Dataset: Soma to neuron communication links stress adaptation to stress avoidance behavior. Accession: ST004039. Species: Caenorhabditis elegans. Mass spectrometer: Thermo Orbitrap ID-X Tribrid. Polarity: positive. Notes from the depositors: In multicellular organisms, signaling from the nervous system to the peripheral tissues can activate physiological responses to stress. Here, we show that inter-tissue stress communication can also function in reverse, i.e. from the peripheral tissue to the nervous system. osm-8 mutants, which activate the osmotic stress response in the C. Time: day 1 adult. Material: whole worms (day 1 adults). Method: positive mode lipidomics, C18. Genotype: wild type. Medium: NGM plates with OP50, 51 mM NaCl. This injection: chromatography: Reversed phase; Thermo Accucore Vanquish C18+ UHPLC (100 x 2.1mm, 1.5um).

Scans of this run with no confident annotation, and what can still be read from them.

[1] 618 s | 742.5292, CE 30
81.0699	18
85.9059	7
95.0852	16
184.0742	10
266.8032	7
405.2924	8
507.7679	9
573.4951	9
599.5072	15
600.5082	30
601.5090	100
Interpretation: Ion formula probably C41H75NO8P+. The selected precursor is its M+2 isotope peak.

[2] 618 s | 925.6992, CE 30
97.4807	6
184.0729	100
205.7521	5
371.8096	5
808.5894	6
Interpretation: Likely formula C52H94NO9P ([M+NH4]+, ion C52H98N2O9P+).
Chance of each structure for C52H94NO9P [M+NH4]+: CCCCCCCCCCCCCCCC(=O)OCC(COP(=O)([O-])OCC[N+](C)(C)C)OC(=O)OC1CCC2(C)C(=CCC3C2CCC2(C)C(C(C)CCCC(C)C)CCC32)C1 0.07; none of these 0.93
Peak assignments: 184.0729 C5H15NO4P+

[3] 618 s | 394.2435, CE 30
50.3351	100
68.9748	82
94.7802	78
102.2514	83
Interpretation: Ion formula probably C18H36NO8+. Another ion of the same compound would help confirm this. Some main peaks are unassigned, so the spectrum may be mixed.

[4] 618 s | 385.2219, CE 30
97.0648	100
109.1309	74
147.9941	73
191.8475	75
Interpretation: Ion formula probably C20H33O7+. The spectrum may be mixed.

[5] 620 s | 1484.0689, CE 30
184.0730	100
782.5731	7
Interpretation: A weak lead: PE 36:3, C41H76NO8P, [2M+H]+. Another ion of the same compound would help confirm this.
Peak assignments: 184.0730 C5H15NO4P+

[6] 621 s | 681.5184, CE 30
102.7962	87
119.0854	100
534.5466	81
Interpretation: Ion formula probably C35H74N2O8P+. Another ion of the same compound would help confirm this.

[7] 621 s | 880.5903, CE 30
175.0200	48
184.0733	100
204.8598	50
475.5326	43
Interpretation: Ion formula probably C45H87NO13P+. A better scan would help confirm this. Some main peaks are unassigned, so the spectrum may be mixed.

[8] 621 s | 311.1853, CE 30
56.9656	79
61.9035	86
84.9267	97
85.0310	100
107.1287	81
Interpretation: Ion formula probably C17H27O5+. Another ion of the same compound would help confirm this. Some main peaks are unassigned, so the spectrum may be mixed.
